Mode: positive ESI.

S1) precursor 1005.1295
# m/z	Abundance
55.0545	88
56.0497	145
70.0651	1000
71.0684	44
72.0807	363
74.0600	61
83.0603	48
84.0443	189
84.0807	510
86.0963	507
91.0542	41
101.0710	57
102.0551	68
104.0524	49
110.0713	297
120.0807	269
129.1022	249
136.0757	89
Small ions: 110.0713 C5H8N3+, 102.0551 C4H8NO2+, 101.0710 C4H9N2O+, 86.0963 C5H12N+, 84.0807 C5H10N+, 84.0443 C4H6NO+, 74.0600 C3H8NO+, 72.0807 C4H10N+, 70.0651 C4H8N+, 56.0497 C3H6N+, 55.0545 C4H7+. Often a marker: 110.0713 (histidine immonium), 86.0963 (leucine or isoleucine immonium), 84.0807 (lysine or pipecolate immonium); isomers are possible. Formula: undetermined. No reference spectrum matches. It comes off at 5.1 min.

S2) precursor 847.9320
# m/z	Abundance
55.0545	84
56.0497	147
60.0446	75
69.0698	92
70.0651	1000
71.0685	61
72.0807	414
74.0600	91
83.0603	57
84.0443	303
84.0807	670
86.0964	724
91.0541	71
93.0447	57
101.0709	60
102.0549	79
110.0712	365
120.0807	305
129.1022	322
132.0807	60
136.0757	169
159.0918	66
Small ions: 159.0918 C10H11N2+, 132.0807 C9H10N+, 110.0712 C5H8N3+, 102.0549 C4H8NO2+, 101.0709 C4H9N2O+, 93.0447 C5H5N2+, 91.0541 C7H7+, 86.0964 C5H12N+, 84.0807 C5H10N+, 84.0443 C4H6NO+, 83.0603 C4H7N2+, 74.0600 C3H8NO+, 72.0807 C4H10N+, 70.0651 C4H8N+, 69.0698 C5H9+, 60.0446 C2H6NO+, 56.0497 C3H6N+, 55.0545 C4H7+. Often a marker: 110.0712 (histidine immonium), 86.0964 (leucine or isoleucine immonium), 84.0807 (lysine or pipecolate immonium); isomers are possible. Formula: undetermined. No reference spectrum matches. It comes off at 5.2 min.

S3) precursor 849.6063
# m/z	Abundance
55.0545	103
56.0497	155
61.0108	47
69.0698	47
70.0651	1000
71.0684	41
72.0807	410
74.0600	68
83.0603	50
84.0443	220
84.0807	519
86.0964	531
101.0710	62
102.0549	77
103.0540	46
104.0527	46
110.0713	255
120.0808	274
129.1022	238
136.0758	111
Small ions: 110.0713 C5H8N3+, 102.0549 C4H8NO2+, 101.0710 C4H9N2O+, 86.0964 C5H12N+, 84.0807 C5H10N+, 84.0443 C4H6NO+, 83.0603 C4H7N2+, 74.0600 C3H8NO+, 72.0807 C4H10N+, 70.0651 C4H8N+, 56.0497 C3H6N+, 55.0545 C4H7+. Often a marker: 110.0713 (histidine immonium), 86.0964 (leucine or isoleucine immonium), 84.0807 (lysine or pipecolate immonium); isomers are possible. Formula: undetermined. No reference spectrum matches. It comes off at 5.2 min.

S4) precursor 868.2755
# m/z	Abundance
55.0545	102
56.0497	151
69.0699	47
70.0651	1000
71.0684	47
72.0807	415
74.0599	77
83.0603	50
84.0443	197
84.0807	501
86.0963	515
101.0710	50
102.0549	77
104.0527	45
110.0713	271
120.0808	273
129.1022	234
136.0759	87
Small ions: 110.0713 C5H8N3+, 102.0549 C4H8NO2+, 101.0710 C4H9N2O+, 86.0963 C5H12N+, 84.0807 C5H10N+, 84.0443 C4H6NO+, 83.0603 C4H7N2+, 74.0599 C3H8NO+, 72.0807 C4H10N+, 70.0651 C4H8N+, 56.0497 C3H6N+, 55.0545 C4H7+. Often a marker: 110.0713 (histidine immonium), 86.0963 (leucine or isoleucine immonium), 84.0807 (lysine or pipecolate immonium); isomers are possible. Formula: undetermined. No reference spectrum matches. It comes off at 5.1 min.

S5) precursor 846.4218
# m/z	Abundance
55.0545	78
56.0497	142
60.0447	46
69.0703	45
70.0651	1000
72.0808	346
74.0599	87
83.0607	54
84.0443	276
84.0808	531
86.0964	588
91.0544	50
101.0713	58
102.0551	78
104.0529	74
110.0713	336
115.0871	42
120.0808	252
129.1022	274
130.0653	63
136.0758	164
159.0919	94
Small ions: 159.0919 C10H11N2+, 130.0653 C9H8N+, 110.0713 C5H8N3+, 102.0551 C4H8NO2+, 101.0713 C4H9N2O+, 86.0964 C5H12N+, 84.0808 C5H10N+, 84.0443 C4H6NO+, 83.0607 C4H7N2+, 74.0599 C3H8NO+, 72.0808 C4H10N+, 70.0651 C4H8N+, 56.0497 C3H6N+, 55.0545 C4H7+. Often a marker: 110.0713 (histidine immonium), 86.0964 (leucine or isoleucine immonium), 84.0808 (lysine or pipecolate immonium); isomers are possible. Formula: undetermined. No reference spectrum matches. It comes off at 5.1 min.

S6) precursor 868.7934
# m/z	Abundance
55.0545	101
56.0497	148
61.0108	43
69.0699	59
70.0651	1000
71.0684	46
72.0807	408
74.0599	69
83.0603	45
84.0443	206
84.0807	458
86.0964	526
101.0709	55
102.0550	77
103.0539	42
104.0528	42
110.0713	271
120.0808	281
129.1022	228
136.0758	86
Small ions: 110.0713 C5H8N3+, 102.0550 C4H8NO2+, 101.0709 C4H9N2O+, 86.0964 C5H12N+, 84.0807 C5H10N+, 84.0443 C4H6NO+, 74.0599 C3H8NO+, 72.0807 C4H10N+, 70.0651 C4H8N+, 69.0699 C5H9+, 56.0497 C3H6N+, 55.0545 C4H7+. Often a marker: 110.0713 (histidine immonium), 86.0964 (leucine or isoleucine immonium), 84.0807 (lysine or pipecolate immonium); isomers are possible. Formula: undetermined. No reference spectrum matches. It comes off at 5.1 min.

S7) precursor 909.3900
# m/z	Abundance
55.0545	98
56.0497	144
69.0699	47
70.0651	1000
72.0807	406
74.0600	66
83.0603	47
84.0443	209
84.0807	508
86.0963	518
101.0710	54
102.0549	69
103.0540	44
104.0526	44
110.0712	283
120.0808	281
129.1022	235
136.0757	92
Small ions: 110.0712 C5H8N3+, 102.0549 C4H8NO2+, 101.0710 C4H9N2O+, 86.0963 C5H12N+, 84.0807 C5H10N+, 84.0443 C4H6NO+, 74.0600 C3H8NO+, 72.0807 C4H10N+, 70.0651 C4H8N+, 56.0497 C3H6N+, 55.0545 C4H7+. Often a marker: 110.0712 (histidine immonium), 86.0963 (leucine or isoleucine immonium), 84.0807 (lysine or pipecolate immonium); isomers are possible. Formula: undetermined. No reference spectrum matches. It comes off at 5.1 min.

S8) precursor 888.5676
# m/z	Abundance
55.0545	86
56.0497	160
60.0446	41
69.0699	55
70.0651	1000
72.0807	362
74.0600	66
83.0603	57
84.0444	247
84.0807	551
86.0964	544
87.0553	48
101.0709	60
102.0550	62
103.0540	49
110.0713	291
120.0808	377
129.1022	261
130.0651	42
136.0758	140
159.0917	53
Small ions: 159.0917 C10H11N2+, 110.0713 C5H8N3+, 102.0550 C4H8NO2+, 101.0709 C4H9N2O+, 86.0964 C5H12N+, 84.0807 C5H10N+, 84.0444 C4H6NO+, 83.0603 C4H7N2+, 74.0600 C3H8NO+, 72.0807 C4H10N+, 70.0651 C4H8N+, 69.0699 C5H9+, 56.0497 C3H6N+, 55.0545 C4H7+. Often a marker: 110.0713 (histidine immonium), 86.0964 (leucine or isoleucine immonium), 84.0807 (lysine or pipecolate immonium); isomers are possible. Formula: undetermined. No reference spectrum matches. It comes off at 5.2 min.

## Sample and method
Species: Mus musculus
Instrument: Q Exactive
Study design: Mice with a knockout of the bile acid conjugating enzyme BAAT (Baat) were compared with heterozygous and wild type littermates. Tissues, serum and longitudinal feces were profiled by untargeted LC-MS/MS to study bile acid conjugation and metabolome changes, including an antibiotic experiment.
Run details: material: liver; extract: 70% methanol
Project: BAAT knockout mouse metabolome
Keywords: Mouse, bile acid, BAAT
Accession: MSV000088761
